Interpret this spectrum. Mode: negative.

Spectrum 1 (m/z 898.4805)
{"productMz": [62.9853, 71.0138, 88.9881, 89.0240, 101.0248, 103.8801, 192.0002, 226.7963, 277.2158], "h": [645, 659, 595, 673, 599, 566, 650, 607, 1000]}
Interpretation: Ion formula probably C45H72NO17-. (p = 0.52). Energy setting: 27.5.
Peaks:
- 192.0002 = CH6NO10-
- 101.0248 = C4H5O3-
- 89.0240 = C3H5O3-
- 88.9881 = C2HO4-
- 71.0138 = C3H3O2-

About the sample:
Species named by the depositors: Lycium chinense
MS platform: Q Exactive
Data set: Reference metabolome of Lycium chinense, several tissues, redundant spectra removed
